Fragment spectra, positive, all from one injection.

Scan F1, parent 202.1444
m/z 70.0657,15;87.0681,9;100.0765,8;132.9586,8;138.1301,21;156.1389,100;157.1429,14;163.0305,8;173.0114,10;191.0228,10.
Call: Losses from the precursor: CH2O2 to 156.1389. Ion C10H20NO3+, likely [M+H]+ of C10H19NO3; structure open. This scan alone may not settle the call. (p = 0.92). RT = 0.5 min.
Ranked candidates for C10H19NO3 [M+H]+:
  CC(=O)C(C)NC(CC(C)C)C(=O)O (in silico): 7%
  CCC(C)C(NC(C)C(C)=O)C(=O)O (in silico): 6%
  none of these: 87%

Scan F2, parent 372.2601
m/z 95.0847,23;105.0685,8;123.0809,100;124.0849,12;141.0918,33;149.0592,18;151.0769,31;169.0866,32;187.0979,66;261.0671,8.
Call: Ion C16H38NO8+, likely [M+NH4]+ of C16H34O8; structure open. Likely class: Organooxygen compounds. This scan alone may not settle the call. (p = 0.89). RT = 2.7 min.
Ranked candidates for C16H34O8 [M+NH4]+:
  CCOCCOCCOCCOCCOCCOCCOCCO: 16%
  none of these: 84%

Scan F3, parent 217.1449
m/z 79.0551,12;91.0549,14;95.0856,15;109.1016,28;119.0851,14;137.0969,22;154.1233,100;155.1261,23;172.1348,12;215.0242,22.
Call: Low-mass fragments fit 154.1233 C9H16NO+, 109.1016 C8H13+, 95.0856 C7H11+. Formula: undetermined. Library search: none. RT = 2.9 min

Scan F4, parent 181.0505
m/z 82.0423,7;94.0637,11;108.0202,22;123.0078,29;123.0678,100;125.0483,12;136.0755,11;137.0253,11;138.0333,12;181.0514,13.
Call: Tentative composition C9H9O4+. Much of the strong signal is not assigned to this ion. RT = 3.1 min

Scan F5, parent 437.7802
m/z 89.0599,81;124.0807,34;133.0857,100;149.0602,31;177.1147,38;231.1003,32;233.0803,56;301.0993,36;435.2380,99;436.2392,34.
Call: Low-mass fragments fit 89.0599 C4H9O2+. Often a marker: 89.0599 (polyethylene glycol unit); isomers are possible. Formula: undetermined. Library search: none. RT = 3.8 min

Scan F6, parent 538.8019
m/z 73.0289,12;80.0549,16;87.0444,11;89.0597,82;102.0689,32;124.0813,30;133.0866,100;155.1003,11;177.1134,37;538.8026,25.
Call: Low-mass fragments fit 133.0866 C6H13O3+, 89.0597 C4H9O2+, 87.0444 C4H7O2+, 73.0289 C3H5O2+. Often a marker: 133.0866 (polyethylene glycol unit), 89.0597 (polyethylene glycol unit); isomers are possible. Formula: undetermined. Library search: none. RT = 4.0 min

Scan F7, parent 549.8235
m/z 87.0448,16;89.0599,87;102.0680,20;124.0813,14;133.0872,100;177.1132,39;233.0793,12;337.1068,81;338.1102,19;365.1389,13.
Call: Low-mass fragments fit 133.0872 C6H13O3+, 89.0599 C4H9O2+, 87.0448 C4H7O2+. Often a marker: 133.0872 (polyethylene glycol unit), 89.0599 (polyethylene glycol unit); isomers are possible. Formula: undetermined. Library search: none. RT = 4.0 min

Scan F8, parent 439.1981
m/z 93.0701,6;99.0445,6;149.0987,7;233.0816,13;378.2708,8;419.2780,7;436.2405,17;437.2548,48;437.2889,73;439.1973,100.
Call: Low-mass fragments fit 99.0445 C5H7O2+, 93.0701 C7H9+. Formula: undetermined. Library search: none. RT = 4.3 min

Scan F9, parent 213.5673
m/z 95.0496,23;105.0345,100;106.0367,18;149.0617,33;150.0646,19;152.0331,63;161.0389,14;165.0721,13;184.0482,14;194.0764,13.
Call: Formula: undetermined. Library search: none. RT = 4.4 min

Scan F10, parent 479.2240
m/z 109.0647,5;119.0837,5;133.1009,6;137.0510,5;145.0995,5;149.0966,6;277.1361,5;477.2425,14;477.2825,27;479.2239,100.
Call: Low-mass fragments fit 149.0966 C10H13O+, 133.1009 C10H13+. Formula: undetermined. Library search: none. RT = 5.1 min

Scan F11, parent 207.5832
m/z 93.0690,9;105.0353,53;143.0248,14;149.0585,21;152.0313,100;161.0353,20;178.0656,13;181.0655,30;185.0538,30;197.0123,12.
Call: Formula: undetermined. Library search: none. RT = 5.1 min

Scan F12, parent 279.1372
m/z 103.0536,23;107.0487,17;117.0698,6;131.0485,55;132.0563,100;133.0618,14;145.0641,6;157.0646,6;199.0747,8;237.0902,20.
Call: Losses from the precursor: C3H6 to 237.0902. Tentative composition C19H19O2+. Another ion of the same compound would help confirm this. RT = 5.2 min

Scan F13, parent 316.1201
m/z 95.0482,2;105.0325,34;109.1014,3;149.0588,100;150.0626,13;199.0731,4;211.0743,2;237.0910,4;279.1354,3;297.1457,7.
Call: Tentative composition C17H18NO5+. This spectrum alone may not be enough to confirm it. RT = 5.4 min

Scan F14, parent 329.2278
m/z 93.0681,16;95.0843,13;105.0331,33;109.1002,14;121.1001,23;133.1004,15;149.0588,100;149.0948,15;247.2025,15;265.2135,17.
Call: Formula: undetermined. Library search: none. RT = 5.7 min

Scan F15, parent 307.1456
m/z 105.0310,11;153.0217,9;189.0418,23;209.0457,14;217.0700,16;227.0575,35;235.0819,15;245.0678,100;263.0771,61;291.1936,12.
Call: Reads as calcium adduct ion (CaC12H29NO3S+). (p = 0.56). RT = 5.7 min

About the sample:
Organism: Homo sapiens
MS platform: maXis
Preparation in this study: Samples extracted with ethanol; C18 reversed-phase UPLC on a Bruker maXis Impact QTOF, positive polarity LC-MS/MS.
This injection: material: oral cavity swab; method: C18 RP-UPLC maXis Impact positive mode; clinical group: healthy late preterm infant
